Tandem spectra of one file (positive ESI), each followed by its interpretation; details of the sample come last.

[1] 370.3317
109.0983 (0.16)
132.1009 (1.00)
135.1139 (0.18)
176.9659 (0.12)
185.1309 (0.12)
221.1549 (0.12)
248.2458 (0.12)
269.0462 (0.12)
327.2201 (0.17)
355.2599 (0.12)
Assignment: Tentative composition C22H44NO3+. Some main peaks are unassigned, so the spectrum may be mixed. RT 735 s.

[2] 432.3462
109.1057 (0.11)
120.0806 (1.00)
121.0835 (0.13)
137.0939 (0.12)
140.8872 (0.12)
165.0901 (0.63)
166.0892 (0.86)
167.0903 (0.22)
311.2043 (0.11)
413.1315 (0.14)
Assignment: Composition C27H46NO3+; not identified further. Some main peaks are unassigned, so the spectrum may be mixed. RT 781 s.

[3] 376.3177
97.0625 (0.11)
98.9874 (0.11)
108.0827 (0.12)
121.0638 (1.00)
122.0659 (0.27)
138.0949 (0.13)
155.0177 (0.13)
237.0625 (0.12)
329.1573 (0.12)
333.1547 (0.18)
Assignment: Tentative composition C24H42NO2+. This scan alone may not settle the call. Some main peaks are unassigned, so the spectrum may be mixed. RT 713 s.

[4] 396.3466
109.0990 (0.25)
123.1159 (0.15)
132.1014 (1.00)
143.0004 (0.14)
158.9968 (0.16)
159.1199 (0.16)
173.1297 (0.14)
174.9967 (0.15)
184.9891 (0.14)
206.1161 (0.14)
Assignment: Tentative composition C24H46NO3+. Some main peaks are unassigned, so the spectrum may be mixed. RT 751 s.

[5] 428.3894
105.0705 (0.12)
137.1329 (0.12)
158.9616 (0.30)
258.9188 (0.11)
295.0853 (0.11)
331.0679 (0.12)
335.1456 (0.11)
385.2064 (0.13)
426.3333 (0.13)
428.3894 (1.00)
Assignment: Fragments with one fitting formula: 137.1329 C10H17+, 105.0705 C8H9+. RT 952 s.

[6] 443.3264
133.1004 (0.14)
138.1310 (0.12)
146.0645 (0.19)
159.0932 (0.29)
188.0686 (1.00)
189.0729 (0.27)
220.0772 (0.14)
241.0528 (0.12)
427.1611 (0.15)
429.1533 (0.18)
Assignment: Composition C27H43N2O3+; not identified further. Some main peaks are unassigned, so the spectrum may be mixed. RT 715 s.

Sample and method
Organisms in the study include: Homo sapiens, Rattus norvegicus
Instrument: maXis
Preparation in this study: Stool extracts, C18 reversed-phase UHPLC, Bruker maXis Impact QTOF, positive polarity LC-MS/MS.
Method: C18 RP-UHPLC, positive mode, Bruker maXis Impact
Material: stool
Dataset: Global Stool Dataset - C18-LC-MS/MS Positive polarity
Tags: Stool
